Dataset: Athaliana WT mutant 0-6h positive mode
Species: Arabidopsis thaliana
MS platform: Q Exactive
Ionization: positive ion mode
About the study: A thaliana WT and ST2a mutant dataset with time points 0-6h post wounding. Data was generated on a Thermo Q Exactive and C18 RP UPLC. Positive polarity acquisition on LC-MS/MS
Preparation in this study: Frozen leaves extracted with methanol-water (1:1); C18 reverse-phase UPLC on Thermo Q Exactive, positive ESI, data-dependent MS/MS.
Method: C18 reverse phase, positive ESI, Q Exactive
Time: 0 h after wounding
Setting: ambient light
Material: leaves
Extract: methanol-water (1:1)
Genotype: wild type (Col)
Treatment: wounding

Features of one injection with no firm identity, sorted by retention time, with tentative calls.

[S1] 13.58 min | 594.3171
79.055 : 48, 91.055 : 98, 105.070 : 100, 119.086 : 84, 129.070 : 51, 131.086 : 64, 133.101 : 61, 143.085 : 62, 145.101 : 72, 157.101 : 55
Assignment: Low-mass fragments fit 157.101 C12H13+, 145.101 C11H13+, 143.085 C11H11+, 133.101 C10H13+, 131.086 C10H11+, 129.070 C10H9+, 119.086 C9H11+, 105.070 C8H9+, 91.055 C7H7+, 79.055 C6H7+.

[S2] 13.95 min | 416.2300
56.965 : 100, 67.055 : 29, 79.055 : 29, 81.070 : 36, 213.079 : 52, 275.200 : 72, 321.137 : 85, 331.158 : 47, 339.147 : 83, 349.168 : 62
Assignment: Low-mass fragments fit 81.070 C6H9+, 79.055 C6H7+, 67.055 C5H7+.

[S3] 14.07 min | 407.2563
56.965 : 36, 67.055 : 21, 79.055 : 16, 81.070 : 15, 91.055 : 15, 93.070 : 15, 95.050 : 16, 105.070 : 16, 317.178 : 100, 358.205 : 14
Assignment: Low-mass fragments fit 105.070 C8H9+, 95.050 C6H7O+, 93.070 C7H9+, 91.055 C7H7+, 81.070 C6H9+, 79.055 C6H7+, 67.055 C5H7+.

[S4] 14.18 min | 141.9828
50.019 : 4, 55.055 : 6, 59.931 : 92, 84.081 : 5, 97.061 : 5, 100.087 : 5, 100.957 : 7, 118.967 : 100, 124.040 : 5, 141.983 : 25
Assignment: No confident match or formula.

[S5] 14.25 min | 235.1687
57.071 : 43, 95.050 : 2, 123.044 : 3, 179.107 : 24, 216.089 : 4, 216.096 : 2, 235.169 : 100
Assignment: [M+H]+ of C15H22O2; best candidate, uncertain: 3,5-Ditert-butyl-4-hydroxybenzaldehyde, CC(C)(C)c1cc(C=O)cc(C(C)(C)C)c1O.
Possible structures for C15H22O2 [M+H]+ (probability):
3,5-Ditert-butyl-4-hydroxybenzaldehyde, CC(C)(C)c1cc(C=O)cc(C(C)(C)C)c1O: 60%
3,5-Di-tert-butylsalicylaldehyde, CC(C)(C)c1cc(C=O)c(O)c(C(C)(C)C)c1: 6%
none of these: 34%
Peaks:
235.169: precursor
179.107: C11H15O2+ loss of C4H8
123.044: C7H7O2+
95.050: C6H7O+
57.071: C4H9+

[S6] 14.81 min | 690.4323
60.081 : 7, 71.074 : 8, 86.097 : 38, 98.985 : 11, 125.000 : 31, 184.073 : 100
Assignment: Tentative formulas, best first: C35H65NO10P+, score 0.67. If right, neutral C35H64NO10P, [M+H]+. Assuming C35H65NO10P+: main product ions: 184.073 C5H15NO4P+, 125.000 C2H6O4P+, 98.985 H4O4P+, 86.097 C5H12N+, 60.081 C3H10N+.

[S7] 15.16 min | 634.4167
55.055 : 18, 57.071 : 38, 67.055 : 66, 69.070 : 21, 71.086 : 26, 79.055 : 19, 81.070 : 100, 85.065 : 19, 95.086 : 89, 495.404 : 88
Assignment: Low-mass fragments fit 95.086 C7H11+, 85.065 C5H9O+, 81.070 C6H9+, 79.055 C6H7+, 71.086 C5H11+, 69.070 C5H9+, 67.055 C5H7+, 57.071 C4H9+, 55.055 C4H7+. Tentative formulas, best first: C32H60NO11+, score 0.17.

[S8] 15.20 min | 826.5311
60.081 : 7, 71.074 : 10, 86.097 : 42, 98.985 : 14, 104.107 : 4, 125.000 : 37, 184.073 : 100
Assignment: Low-mass fragments fit 86.097 C5H12N+, 60.081 C3H10N+.

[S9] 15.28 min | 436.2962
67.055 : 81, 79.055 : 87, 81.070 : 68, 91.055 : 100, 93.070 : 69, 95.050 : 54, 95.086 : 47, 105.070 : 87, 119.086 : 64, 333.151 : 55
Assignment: Low-mass fragments fit 119.086 C9H11+, 105.070 C8H9+, 95.086 C7H11+, 95.050 C6H7O+, 93.070 C7H9+, 91.055 C7H7+, 81.070 C6H9+, 79.055 C6H7+, 67.055 C5H7+. Tentative formulas, best first: C25H43NO3P+, score 0.11.

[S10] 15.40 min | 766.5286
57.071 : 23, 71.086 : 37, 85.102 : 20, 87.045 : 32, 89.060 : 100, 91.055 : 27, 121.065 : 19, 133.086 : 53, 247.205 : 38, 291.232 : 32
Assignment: [M+NH4]+ of C39H72O13; a weak lead is CCCCCCCCCc1ccc(OCCOCCOCCOCCOCCOCCOCCOCCOCCOCCOCCOCCO)cc1 or something close to it.
Possible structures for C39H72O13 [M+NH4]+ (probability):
CCCCCCCCCc1ccc(OCCOCCOCCOCCOCCOCCOCCOCCOCCOCCOCCOCCO)cc1: 32%
CCCCCCC(C)(C)c1ccc(OCCOCCOCCOCCOCCOCCOCCOCCOCCOCCOCCOCCO)cc1: 4%
none of these: 64%
Peaks:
291.232: C19H31O2+
247.205: C17H27O+
133.086: C6H13O3+
121.065: C8H9O+
91.055: C7H7+
89.060: C4H9O2+
87.045: C4H7O2+
85.102: C6H13+
71.086: C5H11+
57.071: C4H9+

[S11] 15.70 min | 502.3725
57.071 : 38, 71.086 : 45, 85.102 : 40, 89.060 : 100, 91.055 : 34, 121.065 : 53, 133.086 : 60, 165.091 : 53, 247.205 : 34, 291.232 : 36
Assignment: [M+NH4]+ of C27H48O7; a weak lead is CCCCCCCCCc1ccc(OCCOCCOCCOCCOCCOCCO)cc1 or something close to it. Likely class: Benzene and substituted derivatives.
Possible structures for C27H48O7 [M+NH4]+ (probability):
CCCCCCC(C)(C)c1ccc(OCCOCCOCCOCCOCCOCCO)cc1: 21%
CCCCCCCCCc1ccc(OCCOCCOCCOCCOCCOCCO)cc1: 14%
none of these: 65%
Peaks:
247.205: C17H27O+
165.091: C10H13O2+
121.065: C8H9O+
91.055: C7H7+
85.102: C6H13+
71.086: C5H11+
57.071: C4H9+

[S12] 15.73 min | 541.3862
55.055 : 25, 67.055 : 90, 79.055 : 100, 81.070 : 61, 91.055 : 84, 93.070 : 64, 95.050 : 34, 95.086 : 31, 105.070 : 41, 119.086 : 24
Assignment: Ion formula probably C34H53O5+.
Peaks:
119.086: C9H11+
105.070: C8H9+
95.086: C7H11+
95.050: C6H7O+
93.070: C7H9+
91.055: C7H7+
81.070: C6H9+
79.055: C6H7+
67.055: C5H7+
55.055: C4H7+

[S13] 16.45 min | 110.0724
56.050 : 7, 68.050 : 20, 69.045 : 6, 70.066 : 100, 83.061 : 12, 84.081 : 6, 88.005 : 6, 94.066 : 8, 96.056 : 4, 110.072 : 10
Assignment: Likely formula C5H7N3 ([M+H]+, ion C5H8N3+).
Peaks:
110.072: precursor
96.056: C4H6N3+ loss of CH2
83.061: C4H7N2+ loss of HCN
70.066: C4H8N+ loss of CN2
69.045: C3H5N2+ loss of C2H3N
68.050: C4H6N+ loss of CH2N2
56.050: C3H6N+ loss of C2H2N2

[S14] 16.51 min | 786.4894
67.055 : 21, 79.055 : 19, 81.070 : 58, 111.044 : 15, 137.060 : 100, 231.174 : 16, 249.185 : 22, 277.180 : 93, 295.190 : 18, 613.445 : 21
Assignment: Low-mass fragments fit 111.044 C6H7O2+, 81.070 C6H9+, 79.055 C6H7+, 67.055 C5H7+.

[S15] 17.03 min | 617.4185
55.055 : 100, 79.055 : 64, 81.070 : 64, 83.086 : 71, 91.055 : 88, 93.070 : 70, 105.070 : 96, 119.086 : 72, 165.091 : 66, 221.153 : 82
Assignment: Ion formula probably C40H57O5+.
Peaks:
221.153: C14H21O2+
165.091: C10H13O2+
119.086: C9H11+
105.070: C8H9+
93.070: C7H9+
91.055: C7H7+
83.086: C6H11+
81.070: C6H9+
79.055: C6H7+
55.055: C4H7+

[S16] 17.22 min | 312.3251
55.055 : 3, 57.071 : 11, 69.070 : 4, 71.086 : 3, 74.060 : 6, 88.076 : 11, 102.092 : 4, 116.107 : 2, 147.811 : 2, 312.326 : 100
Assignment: [M+H]+ of C20H41NO; a weak lead is Icosanamide, CCCCCCCCCCCCCCCCCCCC(N)=O or something close to it.
Possible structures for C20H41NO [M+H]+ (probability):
Icosanamide, CCCCCCCCCCCCCCCCCCCC(N)=O: 29%
none of these: 71%
Peaks:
312.326: precursor
116.107: C6H14NO+
102.092: C5H12NO+
88.076: C4H10NO+
74.060: C3H8NO+
71.086: C5H11+
69.070: C5H9+
57.071: C4H9+
55.055: C4H7+

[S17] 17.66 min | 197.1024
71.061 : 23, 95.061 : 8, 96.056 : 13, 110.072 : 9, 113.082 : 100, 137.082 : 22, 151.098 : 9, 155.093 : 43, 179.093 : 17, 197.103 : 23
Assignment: Likely formula C8H12N4O2 ([M+H]+, ion C8H13N4O2+).
Peaks:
197.103: precursor
179.093: C8H11N4O+ loss of H2O
155.093: C6H11N4O+ loss of C2H2O
151.098: C7H11N4+ loss of CH2O2
137.082: C6H9N4+ loss of C2H4O2
113.082: C4H9N4+ loss of C4H4O2
110.072: C5H8N3+ loss of C3H5NO2
96.056: C4H6N3+
95.061: C5H7N2+
71.061: C3H7N2+

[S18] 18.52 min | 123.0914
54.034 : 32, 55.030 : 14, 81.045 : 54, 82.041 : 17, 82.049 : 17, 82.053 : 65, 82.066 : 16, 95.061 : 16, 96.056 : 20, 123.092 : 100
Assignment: Likely formula C7H10N2 ([M+H]+, ion C7H11N2+).
Peaks:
123.092: precursor
95.061: C5H7N2+ loss of C2H4
82.066: C5H8N+ loss of C2H3N
81.045: C4H5N2+ loss of C3H6
55.030: C2H3N2+ loss of C5H8
54.034: C3H4N+ loss of C4H7N

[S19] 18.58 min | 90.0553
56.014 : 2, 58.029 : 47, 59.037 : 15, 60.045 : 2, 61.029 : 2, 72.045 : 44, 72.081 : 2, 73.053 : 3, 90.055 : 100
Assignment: Likely formula C3H7NO2 ([M+H]+, ion C3H8NO2+).
Possible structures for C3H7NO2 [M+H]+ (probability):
Alanine, CC(N)C(=O)O: 22%
methoxyacetamide, COCC(N)=O: 3%
2-aminocyclopropane-1,1-diol, NC1CC1(O)O: 3%
none of these: 72%
Peaks:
90.055: precursor
72.045: C3H6NO+ loss of H2O
61.029: C2H5O2+ loss of CH3N
58.029: C2H4NO+ loss of CH4O
56.014: C2H2NO+ loss of CH6O

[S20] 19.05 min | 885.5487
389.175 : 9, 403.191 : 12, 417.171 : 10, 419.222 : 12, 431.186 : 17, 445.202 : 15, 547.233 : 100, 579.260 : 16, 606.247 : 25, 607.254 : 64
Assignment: [M+H]+ of C55H72N4O6; a weak lead is Pheophytin-b, C=Cc1c(C)c2cc3nc(c4c5[nH]c(cc6nc(cc1[nH]2)C(C=O)=C6CC)c(C)c5C(=O)C4C(=O)OC)C(CCC(=O)OCC=C(C)CCCC(C)CCCC(C)CCCC(C)C)C3C or something close to it. Likely class: Tetrapyrroles and derivatives.
Possible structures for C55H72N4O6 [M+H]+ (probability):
Pheophytin-b, C=Cc1c(C)c2cc3nc(c4c5[nH]c(cc6nc(cc1[nH]2)C(C=O)=C6CC)c(C)c5C(=O)C4C(=O)OC)C(CCC(=O)OCC=C(C)CCCC(C)CCCC(C)CCCC(C)C)C3C: 50%
none of these: 50%
Peaks:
607.254: C35H35N4O6+
606.247: C35H34N4O6+•
579.260: C34H35N4O5+
547.233: C33H31N4O4+

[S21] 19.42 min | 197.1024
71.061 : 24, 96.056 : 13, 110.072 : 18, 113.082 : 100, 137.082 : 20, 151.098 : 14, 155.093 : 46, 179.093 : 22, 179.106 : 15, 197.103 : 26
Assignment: Likely formula C8H12N4O2 ([M+H]+, ion C8H13N4O2+).
Peaks:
197.103: precursor
179.093: C8H11N4O+ loss of H2O
155.093: C6H11N4O+ loss of C2H2O
151.098: C7H11N4+ loss of CH2O2
137.082: C6H9N4+ loss of C2H4O2
113.082: C4H9N4+ loss of C4H4O2
110.072: C5H8N3+ loss of C3H5NO2
96.056: C4H6N3+
71.061: C3H7N2+

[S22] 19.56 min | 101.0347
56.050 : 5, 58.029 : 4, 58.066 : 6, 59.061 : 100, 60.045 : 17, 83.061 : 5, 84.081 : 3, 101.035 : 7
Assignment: Unassigned.

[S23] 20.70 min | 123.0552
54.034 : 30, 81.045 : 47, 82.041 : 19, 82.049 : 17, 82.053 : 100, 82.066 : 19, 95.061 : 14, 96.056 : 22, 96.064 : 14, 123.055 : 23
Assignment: Likely formula C6H6N2O ([M+H]+, ion C6H7N2O+).
Peaks:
123.055: precursor
95.061: C5H7N2+ loss of CO
81.045: C4H5N2+ loss of C2H2O
54.034: C3H4N+ loss of C3H3NO

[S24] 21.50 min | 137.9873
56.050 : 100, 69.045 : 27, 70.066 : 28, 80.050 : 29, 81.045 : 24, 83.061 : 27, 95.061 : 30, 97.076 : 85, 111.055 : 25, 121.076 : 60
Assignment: No confident match or formula.

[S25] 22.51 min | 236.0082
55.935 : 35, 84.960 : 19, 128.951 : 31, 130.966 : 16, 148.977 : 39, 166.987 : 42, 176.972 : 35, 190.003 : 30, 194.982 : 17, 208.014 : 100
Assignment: Likely inorganic or metal-containing ion.

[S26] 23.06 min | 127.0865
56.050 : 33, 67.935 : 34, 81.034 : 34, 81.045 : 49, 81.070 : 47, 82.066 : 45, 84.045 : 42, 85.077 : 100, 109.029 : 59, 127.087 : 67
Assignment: Likely formula C6H10N2O ([M+H]+, ion C6H11N2O+).
Peaks:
127.087: precursor
85.077: C4H9N2+ loss of C2H2O
84.045: C4H6NO+ loss of C2H5N
82.066: C5H8N+ loss of CH3NO
81.045: C4H5N2+ loss of C2H6O
81.034: C5H5O+ loss of CH6N2
56.050: C3H6N+ loss of C3H5NO

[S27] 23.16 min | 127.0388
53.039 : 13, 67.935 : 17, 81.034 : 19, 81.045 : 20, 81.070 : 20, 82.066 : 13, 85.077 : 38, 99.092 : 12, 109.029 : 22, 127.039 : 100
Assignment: The ion is C6H7O3+.

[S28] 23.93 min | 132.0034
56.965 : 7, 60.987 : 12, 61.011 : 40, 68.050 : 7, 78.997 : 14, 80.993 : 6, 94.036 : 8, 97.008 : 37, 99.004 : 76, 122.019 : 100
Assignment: Unassigned.

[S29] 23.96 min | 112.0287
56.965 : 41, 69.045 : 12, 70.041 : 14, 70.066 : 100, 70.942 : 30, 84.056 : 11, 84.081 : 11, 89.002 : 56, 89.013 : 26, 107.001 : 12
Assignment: Unknown.

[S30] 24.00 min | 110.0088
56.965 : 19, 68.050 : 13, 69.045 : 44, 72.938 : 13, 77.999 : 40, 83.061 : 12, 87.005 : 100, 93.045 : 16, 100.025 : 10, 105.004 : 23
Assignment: Likely magnesium adduct ion: MgC3H4NO2+.
